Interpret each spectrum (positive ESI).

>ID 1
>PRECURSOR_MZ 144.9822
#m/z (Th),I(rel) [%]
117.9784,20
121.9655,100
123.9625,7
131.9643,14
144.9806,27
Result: Reads as inorganic or metal-containing ion. Estimated probability 0.80. RT = 492 s

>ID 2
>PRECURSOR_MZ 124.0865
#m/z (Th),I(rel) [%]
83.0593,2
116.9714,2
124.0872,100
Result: The ion is C6H10N3+. This scan alone may not settle the call. Estimated probability 0.97. RT = 493 s.
Annotated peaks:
- 124.0872 = precursor
- 83.0593 = C4H7N2+ (loss of C2H3N)

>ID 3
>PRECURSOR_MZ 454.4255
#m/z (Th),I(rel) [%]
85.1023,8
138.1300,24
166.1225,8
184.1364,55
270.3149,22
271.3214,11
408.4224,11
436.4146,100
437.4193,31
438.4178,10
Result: The ion is C28H56NO3+. This scan alone may not settle the call. Estimated probability 0.97. RT = 493 s.
Chance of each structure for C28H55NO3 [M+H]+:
- 10-(octadecylamino)-10-oxodecanoic acid, CCCCCCCCCCCCCCCCCCNC(=O)CCCCCCCCC(=O)O (29%)
- not listed (71%)
Annotated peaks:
- 436.4146 = C28H54NO2+ (loss of H2O)
- 408.4224 = C27H54NO+ (loss of CH2O2)
- 270.3149 = C18H40N+
- 166.1225 = C10H16NO+
- 85.1023 = C6H13+

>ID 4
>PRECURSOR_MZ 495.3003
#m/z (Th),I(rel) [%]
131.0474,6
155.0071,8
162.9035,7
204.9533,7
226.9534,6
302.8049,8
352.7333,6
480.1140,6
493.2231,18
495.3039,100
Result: The ion is C29H45NaO3P+. This ion alone may not settle the call. RT = 493 s

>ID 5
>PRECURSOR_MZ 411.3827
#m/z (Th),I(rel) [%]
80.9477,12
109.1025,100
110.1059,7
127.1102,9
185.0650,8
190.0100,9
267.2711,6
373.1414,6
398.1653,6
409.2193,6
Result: Tentative composition C26H51O3+. This scan alone may not settle the call. Estimated probability 0.89. RT = 494 s.
Chance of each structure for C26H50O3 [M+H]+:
- 4-(oxolan-2-yl)butan-2-yl octadecanoate, CCCCCCCCCCCCCCCCCC(=O)OC(C)CCC1CCCO1 (8%)
- 6-(oxiran-2-yl)hexyl octadecanoate, CCCCCCCCCCCCCCCCCC(=O)OCCCCCCC1CO1 (3%)
- not listed (89%)
Annotated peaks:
- 109.1025 = C8H13+

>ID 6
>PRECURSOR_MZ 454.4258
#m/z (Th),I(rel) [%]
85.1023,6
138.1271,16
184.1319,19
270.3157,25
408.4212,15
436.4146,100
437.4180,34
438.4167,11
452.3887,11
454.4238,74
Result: The ion is C28H56NO3+. This scan alone may not settle the call. Estimated probability 0.95. RT = 495 s.
Annotated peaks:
- 454.4238 = precursor
- 436.4146 = C28H54NO2+ (loss of H2O)
- 408.4212 = C27H54NO+ (loss of CH2O2)
- 270.3157 = C18H40N+
- 184.1319 = C10H18NO2+
- 138.1271 = C9H16N+
- 85.1023 = C6H13+

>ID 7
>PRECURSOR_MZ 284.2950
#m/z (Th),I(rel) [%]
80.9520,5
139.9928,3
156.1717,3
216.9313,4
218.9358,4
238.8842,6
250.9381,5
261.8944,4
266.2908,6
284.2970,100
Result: Tentative composition C18H38NO+. RT = 495 s

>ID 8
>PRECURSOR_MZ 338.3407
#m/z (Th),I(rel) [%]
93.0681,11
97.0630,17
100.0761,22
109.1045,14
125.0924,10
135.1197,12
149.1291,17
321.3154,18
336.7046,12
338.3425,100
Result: Tentative composition C22H44NO+. RT = 495 s

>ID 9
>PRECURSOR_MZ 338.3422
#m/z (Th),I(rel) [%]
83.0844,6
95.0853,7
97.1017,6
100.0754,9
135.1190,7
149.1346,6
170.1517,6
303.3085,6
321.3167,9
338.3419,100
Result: Likely the lipid FA 22:1 amide (C22H43NO, [M+H]+). Estimated probability 0.74. RT = 497 s.
Annotated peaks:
- 338.3419 = precursor
- 321.3167 = C22H41O+ (loss of NH3)
- 100.0754 = C5H10NO+
- 97.1017 = C7H13+
- 95.0853 = C7H11+
- 83.0844 = C6H11+

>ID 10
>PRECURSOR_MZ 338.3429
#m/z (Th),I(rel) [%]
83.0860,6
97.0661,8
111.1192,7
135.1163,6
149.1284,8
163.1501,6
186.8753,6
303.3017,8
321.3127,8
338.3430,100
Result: Tentative composition C22H44NO+. RT = 498 s

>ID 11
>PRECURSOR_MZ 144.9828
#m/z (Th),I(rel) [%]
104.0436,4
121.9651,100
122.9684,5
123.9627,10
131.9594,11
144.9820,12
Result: Tentative composition C5H2N2NaS+. This spectrum alone may not be enough to confirm it. Much of the strong signal is not assigned to this ion. RT = 498 s

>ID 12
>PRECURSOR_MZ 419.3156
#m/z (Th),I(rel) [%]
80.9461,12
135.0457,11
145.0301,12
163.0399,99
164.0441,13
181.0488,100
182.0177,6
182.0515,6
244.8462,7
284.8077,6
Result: Tentatively heptadecyl 3-(3,4-dihydroxyphenyl)prop-2-enoate, CCCCCCCCCCCCCCCCCOC(=O)C=Cc1ccc(O)c(O)c1 or a related isomer (C26H42O4, [M+H]+). Estimated probability 0.65. RT = 499 s.
Chance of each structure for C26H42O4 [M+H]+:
- heptadecyl 3-(3,4-dihydroxyphenyl)prop-2-enoate, CCCCCCCCCCCCCCCCCOC(=O)C=Cc1ccc(O)c(O)c1 (65%)
- not listed (35%)
Annotated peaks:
- 181.0488 = C9H9O4+
- 163.0399 = C9H7O3+

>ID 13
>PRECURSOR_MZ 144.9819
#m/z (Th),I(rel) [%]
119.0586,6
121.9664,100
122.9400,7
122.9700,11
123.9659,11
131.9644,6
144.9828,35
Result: Reads as inorganic or metal-containing ion. Estimated probability 0.80. RT = 499 s

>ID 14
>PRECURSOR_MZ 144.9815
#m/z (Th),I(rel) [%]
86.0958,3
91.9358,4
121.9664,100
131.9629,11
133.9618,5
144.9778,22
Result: Reads as inorganic or metal-containing ion. Estimated probability 0.80. RT = 504 s

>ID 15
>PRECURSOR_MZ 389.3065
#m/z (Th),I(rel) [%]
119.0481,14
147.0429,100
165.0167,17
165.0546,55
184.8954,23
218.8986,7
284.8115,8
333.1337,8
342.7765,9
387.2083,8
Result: Tentative composition C25H41O3+. Estimated probability 0.55. RT = 508 s.
Chance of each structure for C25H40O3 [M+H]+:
- 3-(4-hexadecoxyphenyl)prop-2-enoic acid, CCCCCCCCCCCCCCCCOc1ccc(C=CC(=O)O)cc1 (22%)
- Hexadecyl 3-(4-hydroxyphenyl)prop-2-enoate, CCCCCCCCCCCCCCCCOC(=O)C=Cc1ccc(O)cc1 (12%)
- butyl 3-(4-dodecoxyphenyl)prop-2-enoate, CCCCCCCCCCCCOc1ccc(C=CC(=O)OCCCC)cc1 (6%)
- ethyl (E)-3-(4-tetradecoxyphenyl)prop-2-enoate, CCCCCCCCCCCCCCOc1ccc(C=CC(=O)OCC)cc1 (4%)
- not listed (56%)
Annotated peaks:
- 165.0546 = C9H9O3+
- 147.0429 = C9H7O2+
- 119.0481 = C8H7O+

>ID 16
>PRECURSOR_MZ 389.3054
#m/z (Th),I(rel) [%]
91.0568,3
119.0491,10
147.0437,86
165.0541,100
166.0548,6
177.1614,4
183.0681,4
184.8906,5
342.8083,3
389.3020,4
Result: Tentative composition C25H41O3+. This scan alone may not settle the call. Estimated probability 0.79. RT = 508 s.
Chance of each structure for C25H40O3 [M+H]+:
- 3-(2-hexadecoxyphenyl)prop-2-enoic acid, CCCCCCCCCCCCCCCCOc1ccccc1C=CC(=O)O (13%)
- Hexadecyl 3-(4-hydroxyphenyl)prop-2-enoate, CCCCCCCCCCCCCCCCOC(=O)C=Cc1ccc(O)cc1 (12%)
- 3-(4-hexadecoxyphenyl)prop-2-enoic acid, CCCCCCCCCCCCCCCCOc1ccc(C=CC(=O)O)cc1 (8%)
- not listed (67%)
Annotated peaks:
- 389.3020 = precursor
- 165.0541 = C9H9O3+
- 147.0437 = C9H7O2+
- 119.0491 = C8H7O+

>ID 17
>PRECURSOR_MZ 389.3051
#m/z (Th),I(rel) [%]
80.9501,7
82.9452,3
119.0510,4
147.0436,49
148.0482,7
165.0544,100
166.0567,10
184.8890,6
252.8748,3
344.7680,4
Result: Ion C25H41O3+, likely [M+H]+ of C25H40O3; structure open. This scan alone may not settle the call. Estimated probability 0.71. RT = 510 s.
Chance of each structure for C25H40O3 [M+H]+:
- Hexadecyl 3-(4-hydroxyphenyl)prop-2-enoate, CCCCCCCCCCCCCCCCOC(=O)C=Cc1ccc(O)cc1 (20%)
- 3-(4-hexadecoxyphenyl)prop-2-enoic acid, CCCCCCCCCCCCCCCCOc1ccc(C=CC(=O)O)cc1 (8%)
- 3-(2-hexadecoxyphenyl)prop-2-enoic acid, CCCCCCCCCCCCCCCCOc1ccccc1C=CC(=O)O (4%)
- not listed (68%)
Annotated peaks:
- 165.0544 = C9H9O3+
- 147.0436 = C9H7O2+

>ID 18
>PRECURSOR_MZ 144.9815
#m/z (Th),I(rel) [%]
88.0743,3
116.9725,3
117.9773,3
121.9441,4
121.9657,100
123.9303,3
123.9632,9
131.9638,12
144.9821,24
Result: Reads as inorganic or metal-containing ion. Estimated probability 0.80. RT = 511 s

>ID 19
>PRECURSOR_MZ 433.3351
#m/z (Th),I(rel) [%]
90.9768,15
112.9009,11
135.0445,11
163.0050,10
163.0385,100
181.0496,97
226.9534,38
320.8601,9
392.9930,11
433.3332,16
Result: Ion C27H45O4+, likely [M+H]+ of C27H44O4; structure open. This scan alone may not settle the call. Estimated probability 0.80. RT = 512 s.
Chance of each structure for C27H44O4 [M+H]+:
- octadecyl (E)-3-(3,4-dihydroxyphenyl)prop-2-enoate, CCCCCCCCCCCCCCCCCCOC(=O)C=Cc1ccc(O)c(O)c1 (18%)
- 6-methylheptadecyl 3-(3,4-dihydroxyphenyl)prop-2-enoate, CCCCCCCCCCCC(C)CCCCCOC(=O)C=Cc1ccc(O)c(O)c1 (4%)
- not listed (78%)
Annotated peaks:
- 433.3332 = precursor
- 181.0496 = C9H9O4+
- 163.0385 = C9H7O3+
- 135.0445 = C8H7O2+

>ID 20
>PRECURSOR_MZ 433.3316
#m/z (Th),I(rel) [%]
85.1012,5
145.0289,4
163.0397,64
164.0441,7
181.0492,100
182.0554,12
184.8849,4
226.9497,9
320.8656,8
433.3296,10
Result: Tentative composition C27H45O4+. This scan alone may not settle the call. Estimated probability 0.81. RT = 513 s.
Annotated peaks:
- 433.3296 = precursor
- 181.0492 = C9H9O4+
- 163.0397 = C9H7O3+
- 85.1012 = C6H13+

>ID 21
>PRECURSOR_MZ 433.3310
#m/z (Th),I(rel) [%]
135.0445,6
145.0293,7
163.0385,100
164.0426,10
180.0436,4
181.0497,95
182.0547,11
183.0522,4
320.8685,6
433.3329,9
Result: Ion C27H45O4+, likely [M+H]+ of C27H44O4; structure open. Likely class: Cinnamic acids and derivatives. Estimated probability 0.73. RT = 514 s.
Chance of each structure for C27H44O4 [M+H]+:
- octadecyl (E)-3-(3,4-dihydroxyphenyl)prop-2-enoate, CCCCCCCCCCCCCCCCCCOC(=O)C=Cc1ccc(O)c(O)c1 (48%)
- not listed (52%)
Annotated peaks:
- 433.3329 = precursor
- 181.0497 = C9H9O4+
- 163.0385 = C9H7O3+
- 145.0293 = C9H5O2+
- 135.0445 = C8H7O2+

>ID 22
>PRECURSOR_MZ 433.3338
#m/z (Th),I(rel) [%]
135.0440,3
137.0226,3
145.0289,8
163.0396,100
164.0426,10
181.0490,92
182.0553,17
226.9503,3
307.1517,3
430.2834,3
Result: Ion C27H45O4+, likely [M+H]+ of C27H44O4; structure open. Likely class: Cinnamic acids and derivatives. Estimated probability 0.73. RT = 515 s.
Chance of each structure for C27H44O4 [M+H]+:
- octadecyl (E)-3-(3,4-dihydroxyphenyl)prop-2-enoate, CCCCCCCCCCCCCCCCCCOC(=O)C=Cc1ccc(O)c(O)c1 (48%)
- not listed (52%)
Annotated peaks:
- 181.0490 = C9H9O4+
- 163.0396 = C9H7O3+
- 145.0289 = C9H5O2+

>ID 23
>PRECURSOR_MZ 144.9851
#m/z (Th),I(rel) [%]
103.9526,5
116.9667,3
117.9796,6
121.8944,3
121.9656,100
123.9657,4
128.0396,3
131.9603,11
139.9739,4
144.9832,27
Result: Tentative composition C5H2N2NaS+. Much of the strong signal is not assigned to this ion. RT = 524 s

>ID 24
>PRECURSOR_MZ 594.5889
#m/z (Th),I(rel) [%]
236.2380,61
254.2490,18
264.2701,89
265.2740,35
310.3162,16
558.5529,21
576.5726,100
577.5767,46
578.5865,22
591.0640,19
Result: Not annotated. RT = 526 s

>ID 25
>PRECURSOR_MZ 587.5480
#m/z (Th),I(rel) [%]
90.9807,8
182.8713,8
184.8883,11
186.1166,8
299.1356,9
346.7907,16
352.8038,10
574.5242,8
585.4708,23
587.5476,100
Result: Tentative composition C36H72N2NaO2+. This ion alone may not settle the call. RT = 526 s

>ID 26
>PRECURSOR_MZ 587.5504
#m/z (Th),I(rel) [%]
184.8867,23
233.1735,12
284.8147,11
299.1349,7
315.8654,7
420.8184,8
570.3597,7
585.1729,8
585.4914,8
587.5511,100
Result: Tentative composition C36H72N2NaO2+. This ion alone may not settle the call. RT = 528 s

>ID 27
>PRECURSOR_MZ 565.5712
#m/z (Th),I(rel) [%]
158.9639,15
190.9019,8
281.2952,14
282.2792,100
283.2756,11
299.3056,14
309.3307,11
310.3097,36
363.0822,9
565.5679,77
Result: Tentative composition C36H73N2O2+. This scan alone may not settle the call. Estimated probability 0.77. RT = 528 s.
Chance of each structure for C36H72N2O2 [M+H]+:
- N-[2-(hexadecanoylamino)ethyl]octadecanamide, CCCCCCCCCCCCCCCCCC(=O)NCCNC(=O)CCCCCCCCCCCCCCC (16%)
- N-[4-(hexadecanoylamino)butyl]hexadecanamide, CCCCCCCCCCCCCCCC(=O)NCCCCNC(=O)CCCCCCCCCCCCCCC (14%)
- not listed (70%)
Annotated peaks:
- 565.5679 = precursor
- 310.3097 = C20H40NO+
- 299.3056 = C18H39N2O+
- 283.2756 = C17H35N2O+
- 282.2792 = C18H36NO+
- 281.2952 = C18H37N2+

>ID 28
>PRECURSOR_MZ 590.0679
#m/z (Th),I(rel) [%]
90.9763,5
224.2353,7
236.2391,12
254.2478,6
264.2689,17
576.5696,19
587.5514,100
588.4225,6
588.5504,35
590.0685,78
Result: Reads as inorganic or metal-containing ion. This scan alone may not settle the call. Estimated probability 0.78. RT = 529 s

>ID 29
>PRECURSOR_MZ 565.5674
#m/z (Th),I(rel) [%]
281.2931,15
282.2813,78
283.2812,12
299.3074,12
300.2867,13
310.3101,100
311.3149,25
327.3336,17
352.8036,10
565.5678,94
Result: [M+H]+ of C36H72N2O2; probably N-[2-(hexadecanoylamino)ethyl]octadecanamide, CCCCCCCCCCCCCCCCCC(=O)NCCNC(=O)CCCCCCCCCCCCCCC or a near isomer. Likely class: Fatty Acyls. This scan alone may not settle the call. Estimated probability 0.74. RT = 529 s.
Chance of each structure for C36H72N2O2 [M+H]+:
- N-[2-(hexadecanoylamino)ethyl]octadecanamide, CCCCCCCCCCCCCCCCCC(=O)NCCNC(=O)CCCCCCCCCCCCCCC (74%)
- not listed (26%)
Annotated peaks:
- 565.5678 = precursor
- 310.3101 = C20H40NO+
- 299.3074 = C18H39N2O+
- 282.2813 = C18H36NO+
- 281.2931 = C18H37N2+

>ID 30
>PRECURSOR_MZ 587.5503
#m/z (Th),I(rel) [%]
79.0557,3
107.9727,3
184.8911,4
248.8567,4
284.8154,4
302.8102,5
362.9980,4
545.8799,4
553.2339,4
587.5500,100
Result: Tentative composition C36H72N2NaO2+. This ion alone may not settle the call. RT = 529 s

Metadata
Species: Homo sapiens
Mass spectrometer: impact
Method: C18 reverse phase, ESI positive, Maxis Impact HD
Clinical group: healthy
Material: feces
Time: day 12
Extract: ethanol-water (9:1)
Dataset: Malawi Legume Study
Accession: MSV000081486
